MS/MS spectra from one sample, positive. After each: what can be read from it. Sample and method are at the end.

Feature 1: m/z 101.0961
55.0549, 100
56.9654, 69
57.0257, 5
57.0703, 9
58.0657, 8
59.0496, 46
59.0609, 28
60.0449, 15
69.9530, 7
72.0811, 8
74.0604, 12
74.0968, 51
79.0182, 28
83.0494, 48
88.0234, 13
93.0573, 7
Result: Tentative composition C6H13O+. This scan alone may not settle the call. Retention time: 8.0 min.

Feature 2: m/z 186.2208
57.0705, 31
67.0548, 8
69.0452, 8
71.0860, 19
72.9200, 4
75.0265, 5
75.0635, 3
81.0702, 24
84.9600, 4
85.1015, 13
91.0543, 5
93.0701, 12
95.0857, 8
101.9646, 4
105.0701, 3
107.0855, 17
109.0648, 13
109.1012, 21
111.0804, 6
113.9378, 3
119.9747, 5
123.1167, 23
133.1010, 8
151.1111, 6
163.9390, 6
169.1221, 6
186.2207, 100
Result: Composition C12H28N+; not identified further. Retention time: 8.0 min.

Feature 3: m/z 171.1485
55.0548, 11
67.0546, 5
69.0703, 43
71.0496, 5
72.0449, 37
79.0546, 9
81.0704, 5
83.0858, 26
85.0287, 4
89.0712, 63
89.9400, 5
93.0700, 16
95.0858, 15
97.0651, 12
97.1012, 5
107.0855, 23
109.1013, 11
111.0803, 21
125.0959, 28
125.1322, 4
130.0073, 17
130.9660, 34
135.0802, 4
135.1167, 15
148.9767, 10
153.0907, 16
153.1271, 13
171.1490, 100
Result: Tentatively 3-Cyclohexyl-1,1-dimethylurea, CN(C)C(=O)NC1CCCCC1 or a related isomer (C9H18N2O, [M+H]+). Estimated probability 0.52. Retention time: 8.0 min.
Structure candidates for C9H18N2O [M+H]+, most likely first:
3-Cyclohexyl-1,1-dimethylurea, CN(C)C(=O)NC1CCCCC1: 40%
other: 60%
Fragment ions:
55.0548 C4H7+
67.0546 C5H7+
69.0703 C5H9+
71.0496 C4H7O+
72.0449 C3H6NO+ (C6H13N lost)
79.0546 C6H7+ (C3H12N2O lost)
81.0704 C6H9+ (C3H10N2O lost)
83.0858 C6H11+ (C3H8N2O lost)
89.0712 C3H9N2O+ (C6H10 lost)
93.0700 C7H9+ (C2H10N2O lost)
95.0858 C7H11+ (C2H8N2O lost)
97.0651 C6H9O+ (C3H10N2 lost)
97.1012 C7H13+ (C2H6N2O lost)
107.0855 C8H11+ (CH8N2O lost)
109.1013 C8H13+ (CH6N2O lost)
111.0803 C7H11O+ (C2H8N2 lost)
125.0959 C8H13O+ (CH6N2 lost)
171.1490 C9H19N2O+ precursor

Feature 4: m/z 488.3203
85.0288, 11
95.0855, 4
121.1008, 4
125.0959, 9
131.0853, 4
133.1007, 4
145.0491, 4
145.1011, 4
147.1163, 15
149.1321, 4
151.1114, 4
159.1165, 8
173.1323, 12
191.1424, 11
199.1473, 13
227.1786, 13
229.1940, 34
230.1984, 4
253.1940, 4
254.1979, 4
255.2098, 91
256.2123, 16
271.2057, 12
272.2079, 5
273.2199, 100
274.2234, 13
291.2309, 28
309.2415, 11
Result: Ion C25H46NO8+, likely [M+NH4]+ of C25H42O8; structure open. Estimated probability 0.96. Retention time: 8.0 min.
Fragment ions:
85.0288 C4H5O2+
125.0959 C8H13O+
131.0853 C10H11+
133.1007 C10H13+
147.1163 C11H15+
151.1114 C10H15O+
159.1165 C12H15+
173.1323 C13H17+
191.1424 C13H19O+
199.1473 C15H19+
227.1786 C17H23+
229.1940 C17H25+
253.1940 C19H25+
255.2098 C19H27+
291.2309 C19H31O2+
309.2415 C19H33O3+

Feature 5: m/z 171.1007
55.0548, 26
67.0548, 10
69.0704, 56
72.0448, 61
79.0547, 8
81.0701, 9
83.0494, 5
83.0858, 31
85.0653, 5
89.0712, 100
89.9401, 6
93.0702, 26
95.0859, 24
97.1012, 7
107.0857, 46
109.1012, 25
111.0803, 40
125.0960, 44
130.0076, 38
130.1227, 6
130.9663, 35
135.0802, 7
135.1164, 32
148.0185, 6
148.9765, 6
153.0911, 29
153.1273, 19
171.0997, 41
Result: Ion C9H15O3+, likely [M+H]+ of C9H14O3; structure open. This scan alone may not settle the call. Estimated probability 0.90. Retention time: 8.0 min.
Structure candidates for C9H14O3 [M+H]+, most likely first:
4-hydroxybut-2-enyl 2-methylbut-2-enoate, CC=C(C)C(=O)OCC=CCO: 18%
Myrotheciumone A, CC1C2CC(=O)OC2CC1(C)O: 4%
other: 78%
Fragment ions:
55.0548 C4H7+
67.0548 C5H7+
69.0704 C5H9+
79.0547 C6H7+ (C3H8O3 lost)
81.0701 C6H9+ (C3H6O3 lost)
83.0494 C5H7O+ (C4H8O2 lost)
83.0858 C6H11+ (C3H4O3 lost)
85.0653 C5H9O+ (C4H6O2 lost)
93.0702 C7H9+ (C2H6O3 lost)
95.0859 C7H11+ (C2H4O3 lost)
97.1012 C7H13+ (C2H2O3 lost)
107.0857 C8H11+ (CH2O2 + H2O lost)
109.1012 C8H13+ (CH2O3 lost)
111.0803 C7H11O+ (C2H4O2 lost)
125.0960 C8H13O+ (CH2O2 lost)
135.0802 C9H11O+ (2 H2O lost)
153.0911 C9H13O2+ (H2O lost)
171.0997 C9H15O3+ precursor

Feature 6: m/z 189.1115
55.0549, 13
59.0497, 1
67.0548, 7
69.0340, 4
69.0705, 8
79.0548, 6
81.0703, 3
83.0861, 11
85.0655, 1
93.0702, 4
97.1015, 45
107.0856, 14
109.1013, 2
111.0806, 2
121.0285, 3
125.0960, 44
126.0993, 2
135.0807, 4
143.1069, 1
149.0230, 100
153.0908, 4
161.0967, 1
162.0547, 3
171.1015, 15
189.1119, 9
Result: [M+H]+ of C9H16O4; best candidate, uncertain: Azelaic acid, O=C(O)CCCCCCCC(=O)O. Estimated probability 0.64. Retention time: 8.0 min.
Structure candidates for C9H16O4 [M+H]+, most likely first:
Azelaic acid, O=C(O)CCCCCCCC(=O)O: 64%
other: 36%
Fragment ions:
55.0549 C4H7+
67.0548 C5H7+
69.0340 C4H5O+
69.0705 C5H9+
79.0548 C6H7+
83.0861 C6H11+
93.0702 C7H9+ (C2H8O4 lost)
97.1015 C7H13+ (C2H4O4 lost)
107.0856 C8H11+ (CH6O4 lost)
125.0960 C8H13O+ (CH2O2 + H2O lost)
171.1015 C9H15O3+ (H2O lost)
189.1119 C9H17O4+ precursor

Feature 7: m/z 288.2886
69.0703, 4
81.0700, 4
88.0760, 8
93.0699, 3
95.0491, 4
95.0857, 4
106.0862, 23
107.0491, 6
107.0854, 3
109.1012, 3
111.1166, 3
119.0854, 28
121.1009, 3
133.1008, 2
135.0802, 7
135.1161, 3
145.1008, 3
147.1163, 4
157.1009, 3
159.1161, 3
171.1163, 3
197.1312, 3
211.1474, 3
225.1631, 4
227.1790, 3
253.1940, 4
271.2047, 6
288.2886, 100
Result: Tentative composition C17H38NO2+. Retention time: 8.0 min.

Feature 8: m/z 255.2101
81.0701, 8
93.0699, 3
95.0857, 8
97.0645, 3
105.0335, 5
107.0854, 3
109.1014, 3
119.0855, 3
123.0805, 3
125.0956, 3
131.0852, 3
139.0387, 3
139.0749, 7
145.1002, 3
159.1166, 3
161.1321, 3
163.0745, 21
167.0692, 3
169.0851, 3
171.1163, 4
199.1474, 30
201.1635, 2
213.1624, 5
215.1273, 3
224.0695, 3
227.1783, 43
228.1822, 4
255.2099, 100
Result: Tentative composition C19H27+. Estimated probability 0.66. Retention time: 8.0 min.
Fragment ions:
81.0701 C6H9+
93.0699 C7H9+
95.0857 C7H11+
107.0854 C8H11+
109.1014 C8H13+
119.0855 C9H11+
131.0852 C10H11+
145.1002 C11H13+
159.1166 C12H15+ (C7H12 lost)
161.1321 C12H17+ (C7H10 lost)
171.1163 C13H15+ (C6H12 lost)
199.1474 C15H19+ (C4H8 lost)
201.1635 C15H21+ (C4H6 lost)
213.1624 C16H21+ (C3H6 lost)
227.1783 C17H23+ (C2H4 lost)
255.2099 C19H27+ precursor

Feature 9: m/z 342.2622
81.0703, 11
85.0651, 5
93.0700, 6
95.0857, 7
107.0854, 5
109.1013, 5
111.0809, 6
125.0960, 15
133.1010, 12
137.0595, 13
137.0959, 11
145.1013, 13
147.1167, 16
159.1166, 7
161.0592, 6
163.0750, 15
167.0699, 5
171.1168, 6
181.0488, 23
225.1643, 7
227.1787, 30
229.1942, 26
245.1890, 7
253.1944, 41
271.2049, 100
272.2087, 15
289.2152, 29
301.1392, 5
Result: Tentative composition C19H36NO4+. Estimated probability 0.80. Retention time: 8.0 min.
Fragment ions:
81.0703 C6H9+
85.0651 C5H9O+
93.0700 C7H9+
95.0857 C7H11+
107.0854 C8H11+
109.1013 C8H13+
111.0809 C7H11O+
125.0960 C8H13O+
133.1010 C10H13+
137.0595 C8H9O2+
137.0959 C9H13O+
145.1013 C11H13+
147.1167 C11H15+
159.1166 C12H15+
161.0592 C10H9O2+
163.0750 C10H11O2+
167.0699 C9H11O3+
171.1168 C13H15+
225.1643 C17H21+
227.1787 C17H23+
229.1942 C17H25+
245.1890 C17H25O+ (C2H11NO3 lost)
253.1944 C19H25+ (H11NO4 lost)
271.2049 C19H27O+ (H9NO3 lost)
289.2152 C19H29O2+ (2 H2O + NH3 lost)

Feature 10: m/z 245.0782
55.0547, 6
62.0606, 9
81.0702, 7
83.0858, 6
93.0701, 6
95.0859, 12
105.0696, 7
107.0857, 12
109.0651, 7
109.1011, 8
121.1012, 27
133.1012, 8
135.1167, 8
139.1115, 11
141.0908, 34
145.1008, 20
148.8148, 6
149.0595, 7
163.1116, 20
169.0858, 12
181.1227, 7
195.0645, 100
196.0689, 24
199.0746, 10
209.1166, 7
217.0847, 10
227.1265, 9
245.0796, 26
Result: Tentative composition C14H13O4+. This scan alone may not settle the call. Retention time: 8.0 min.

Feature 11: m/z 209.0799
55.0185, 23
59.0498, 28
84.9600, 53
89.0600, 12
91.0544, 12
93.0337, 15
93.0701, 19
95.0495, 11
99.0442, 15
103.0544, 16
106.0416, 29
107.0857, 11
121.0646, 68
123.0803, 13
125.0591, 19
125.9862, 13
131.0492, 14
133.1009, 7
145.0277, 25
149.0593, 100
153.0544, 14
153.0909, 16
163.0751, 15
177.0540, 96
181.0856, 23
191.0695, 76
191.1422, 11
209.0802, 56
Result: Likely Sinapaldehyde, COc1cc(C=CC=O)cc(OC)c1O (C11H12O4, [M+H]+). Estimated probability 0.76. Retention time: 8.0 min.
Structure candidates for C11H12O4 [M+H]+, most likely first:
Sinapaldehyde, COc1cc(C=CC=O)cc(OC)c1O: 76%
other: 24%
Fragment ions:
55.0185 C3H3O+
59.0498 C3H7O+
89.0600 C4H9O2+
91.0544 C7H7+ benzyl/tropylium
93.0337 C6H5O+
93.0701 C7H9+
95.0495 C6H7O+
99.0442 C5H7O2+
103.0544 C8H7+
106.0416 C7H6O+•
107.0857 C8H11+
121.0646 C8H9O+ (C3H4O3 lost)
123.0803 C8H11O+ (C3H2O3 lost)
125.0591 C7H9O2+ (C4H4O2 lost)
131.0492 C9H7O+ (C2H6O3 lost)
145.0277 C9H5O2+ (C2H8O2 lost)
149.0593 C9H9O2+ (C2H4O2 lost)
153.0544 C8H9O3+ (*c1cc(OC)c(O)c(OC)c1)
153.0909 C9H13O2+ (C2O2 lost)
163.0751 C10H11O2+ (CH2O2 lost)
177.0540 C10H9O3+ feruloyl acylium
181.0856 C10H13O3+ (CO lost)
191.0695 C11H11O3+ (H2O lost)
209.0802 C11H13O4+ precursor

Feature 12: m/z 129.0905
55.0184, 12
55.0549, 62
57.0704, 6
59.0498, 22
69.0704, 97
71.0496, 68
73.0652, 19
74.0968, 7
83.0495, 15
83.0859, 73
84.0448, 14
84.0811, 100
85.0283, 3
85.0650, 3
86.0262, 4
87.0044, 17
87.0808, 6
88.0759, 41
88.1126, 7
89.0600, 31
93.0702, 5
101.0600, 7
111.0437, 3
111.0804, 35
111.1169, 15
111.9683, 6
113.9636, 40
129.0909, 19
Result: Losses from the precursor: H2O to 111.0804, CH2O2 to 83.0859, C2H6O to 83.0495, C2H4O2 to 69.0704. Small ions: 111.0804 C7H11O+, 101.0600 C5H9O2+, 89.0600 C4H9O2+, 88.0759 C4H10NO+, 87.0808 C5H11O+, 84.0811 C5H10N+, 84.0448 C4H6NO+, 83.0859 C6H11+, 83.0495 C5H7O+, 73.0652 C4H9O+, 71.0496 C4H7O+, 69.0704 C5H9+, 59.0498 C3H7O+, 57.0704 C4H9+, 55.0549 C4H7+, 55.0184 C3H3O+. Commonly read as 89.0600 (polyethylene glycol unit), 84.0811 (lysine or pipecolate immonium), though other structures fit. Retention time: 8.0 min.

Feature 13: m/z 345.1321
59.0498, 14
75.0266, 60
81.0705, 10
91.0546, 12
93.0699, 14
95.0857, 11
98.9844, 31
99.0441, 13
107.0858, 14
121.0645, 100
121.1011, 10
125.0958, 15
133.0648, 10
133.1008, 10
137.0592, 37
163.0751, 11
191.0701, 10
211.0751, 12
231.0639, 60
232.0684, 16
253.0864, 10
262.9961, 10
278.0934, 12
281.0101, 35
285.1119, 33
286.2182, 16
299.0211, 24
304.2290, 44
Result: Ion C19H21O6+, likely [M+H]+ of C19H20O6; structure open. Estimated probability 0.71. Retention time: 8.1 min.
Structure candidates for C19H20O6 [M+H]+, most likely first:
COc1ccc(CC2(OC)Oc3cc(OC)cc(OC)c3C2=O)cc1: 8%
COc1ccc(CC2COc3c(OC)c(O)c(C)c(O)c3C2=O)cc1: 4%
other: 88%
Fragment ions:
59.0498 C3H7O+
81.0705 C6H9+
91.0546 C7H7+
93.0699 C7H9+
95.0857 C7H11+
99.0441 C5H7O2+
107.0858 C8H11+
121.0645 C8H9O+
121.1011 C9H13+
125.0958 C8H13O+
133.0648 C9H9O+
133.1008 C10H13+
137.0592 C8H9O2+
163.0751 C10H11O2+
191.0701 C11H11O3+
211.0751 C14H11O2+
231.0639 C13H11O4+
253.0864 C16H13O3+ (C3H8O3 lost)
278.0934 C18H14O3+•
285.1119 C17H17O4+ (C2H4O2 lost)

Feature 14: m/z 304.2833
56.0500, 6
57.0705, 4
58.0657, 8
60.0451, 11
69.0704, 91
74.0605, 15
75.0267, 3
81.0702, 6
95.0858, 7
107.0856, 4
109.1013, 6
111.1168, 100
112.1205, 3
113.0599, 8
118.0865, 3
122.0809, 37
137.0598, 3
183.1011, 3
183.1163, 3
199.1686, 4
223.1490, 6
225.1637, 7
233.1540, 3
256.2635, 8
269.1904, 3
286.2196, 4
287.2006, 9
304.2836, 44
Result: Composition C17H38NO3+; not identified further. This scan alone may not settle the call. Estimated probability 0.98. Retention time: 8.1 min.
Fragment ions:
69.0704 C5H9+
81.0702 C6H9+
95.0858 C7H11+
109.1013 C8H13+
111.1168 C8H15+
113.0599 C6H9O2+
256.2635 C16H34NO+ (CH4O2 lost)
304.2836 C17H38NO3+ precursor

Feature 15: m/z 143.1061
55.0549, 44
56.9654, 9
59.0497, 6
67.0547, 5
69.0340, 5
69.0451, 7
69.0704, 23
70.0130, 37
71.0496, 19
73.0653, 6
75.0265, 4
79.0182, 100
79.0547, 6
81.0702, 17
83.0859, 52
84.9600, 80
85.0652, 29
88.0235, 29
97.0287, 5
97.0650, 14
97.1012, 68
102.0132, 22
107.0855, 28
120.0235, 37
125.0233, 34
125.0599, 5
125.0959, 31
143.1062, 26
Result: Ion C8H15O2+, likely [M+H]+ of C8H14O2; structure open. Retention time: 8.1 min.

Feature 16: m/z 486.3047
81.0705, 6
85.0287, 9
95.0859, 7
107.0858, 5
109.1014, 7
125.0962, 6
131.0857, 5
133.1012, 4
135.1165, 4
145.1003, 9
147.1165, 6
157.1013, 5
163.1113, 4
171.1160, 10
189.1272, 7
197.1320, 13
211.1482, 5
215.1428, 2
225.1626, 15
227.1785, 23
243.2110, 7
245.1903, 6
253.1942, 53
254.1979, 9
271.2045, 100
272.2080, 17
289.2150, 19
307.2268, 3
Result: Ion C25H44NO8+, likely [M+NH4]+ of C25H40O8; structure open. Estimated probability 0.99. Retention time: 8.1 min.
Structure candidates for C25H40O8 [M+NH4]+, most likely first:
CC1(CCOC2OC(CO)C(O)C(O)C2O)C=C2C(=O)CC3C(C)(O)CCCC3(C)C2CC1: 15%
other: 85%
Fragment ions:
81.0705 C6H9+
85.0287 C4H5O2+
95.0859 C7H11+
107.0858 C8H11+
109.1014 C8H13+
125.0962 C8H13O+
131.0857 C10H11+
133.1012 C10H13+
135.1165 C10H15+
145.1003 C11H13+
147.1165 C11H15+
157.1013 C12H13+
163.1113 C11H15O+
171.1160 C13H15+
189.1272 C13H17O+
197.1320 C15H17+
211.1482 C16H19+
225.1626 C17H21+
227.1785 C17H23+
243.2110 C18H27+
245.1903 C17H25O+
253.1942 C19H25+
289.2150 C19H29O2+

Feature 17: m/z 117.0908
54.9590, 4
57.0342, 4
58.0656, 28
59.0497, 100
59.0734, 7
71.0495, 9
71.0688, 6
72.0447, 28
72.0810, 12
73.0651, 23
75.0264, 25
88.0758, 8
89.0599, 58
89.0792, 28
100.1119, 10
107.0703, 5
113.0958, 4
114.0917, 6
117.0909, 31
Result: Tentative composition C6H13O2+. Estimated probability 0.76. Retention time: 8.1 min.
Fragment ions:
59.0497 C3H7O+ (C3H6O lost)
71.0495 C4H7O+ (C2H6O lost)
73.0651 C4H9O+ (C2H4O lost)
89.0599 C4H9O2+ (C2H4 lost)
117.0909 C6H13O2+ precursor

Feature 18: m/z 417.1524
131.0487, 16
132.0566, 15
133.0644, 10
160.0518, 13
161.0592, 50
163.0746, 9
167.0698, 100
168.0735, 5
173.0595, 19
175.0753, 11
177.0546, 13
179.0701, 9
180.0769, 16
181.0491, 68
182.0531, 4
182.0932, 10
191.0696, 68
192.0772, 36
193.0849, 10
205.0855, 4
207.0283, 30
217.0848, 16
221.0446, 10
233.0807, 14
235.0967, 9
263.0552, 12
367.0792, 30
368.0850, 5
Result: Composition C22H25O8+; not identified further. Likely class: Furanoid lignans. This scan alone may not settle the call. Estimated probability 0.92. Retention time: 8.1 min.
Fragment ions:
131.0487 C9H7O+
132.0566 C9H8O+•
133.0644 C9H9O+
160.0518 C10H8O2+•
161.0592 C10H9O2+
163.0746 C10H11O2+
167.0698 C9H11O3+
173.0595 C11H9O2+
175.0753 C11H11O2+
177.0546 C10H9O3+
179.0701 C10H11O3+
180.0769 C10H12O3+•
181.0491 C9H9O4+
182.0932 C10H14O3+•
191.0696 C11H11O3+
192.0772 C11H12O3+•
193.0849 C11H13O3+
205.0855 C12H13O3+
207.0283 C10H7O5+
217.0848 C13H13O3+
221.0446 C11H9O5+
233.0807 C13H13O4+
235.0967 C13H15O4+
263.0552 C13H11O6+

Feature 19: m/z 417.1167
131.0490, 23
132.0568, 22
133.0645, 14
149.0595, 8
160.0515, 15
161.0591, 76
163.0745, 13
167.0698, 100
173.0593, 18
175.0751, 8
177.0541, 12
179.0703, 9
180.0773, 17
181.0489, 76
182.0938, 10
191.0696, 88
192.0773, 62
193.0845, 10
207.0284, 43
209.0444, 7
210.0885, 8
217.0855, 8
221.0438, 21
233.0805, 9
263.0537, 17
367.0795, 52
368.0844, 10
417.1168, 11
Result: Tentatively Cleomiscosin C, COc1cc(C2Oc3c(OC)cc4ccc(=O)oc4c3OC2CO)cc(OC)c1O or a related isomer (C21H20O9, [M+H]+). Estimated probability 0.52. Retention time: 8.1 min.
Structure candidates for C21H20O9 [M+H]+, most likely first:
Cleomiscosin C, COc1cc(C2Oc3c(OC)cc4ccc(=O)oc4c3OC2CO)cc(OC)c1O: 16%
Aleuritin, COc1cc(C2Oc3c(OC)cc4oc(=O)ccc4c3OC2CO)cc(OC)c1O: 4%
Clemiscosin D, COc1cc(C2Oc3c(c(OC)cc4ccc(=O)oc34)OC2CO)cc(OC)c1O: 4%
other: 76%
Fragment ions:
131.0490 C9H7O+
132.0568 C9H8O+•
133.0645 C9H9O+
149.0595 C9H9O2+
160.0515 C10H8O2+•
161.0591 C10H9O2+
163.0745 C10H11O2+
167.0698 C9H11O3+
173.0593 C11H9O2+
175.0751 C11H11O2+
177.0541 C10H9O3+
179.0703 C10H11O3+
180.0773 C10H12O3+•
181.0489 C9H9O4+
191.0696 C11H11O3+
192.0773 C11H12O3+•
207.0284 C10H7O5+
209.0444 C10H9O5+
217.0855 C13H13O3+
221.0438 C11H9O5+
233.0805 C13H13O4+
263.0537 C13H11O6+
367.0795 C20H15O7+ (CH6O2 lost)
417.1168 C21H21O9+ precursor

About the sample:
Organisms in the study include: Bacteria, Fungi
Mass spectrometer: Q Exactive Plus
Sample: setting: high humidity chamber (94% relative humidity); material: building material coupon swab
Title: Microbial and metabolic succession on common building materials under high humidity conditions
Tags: metabolomics, built environment
Repository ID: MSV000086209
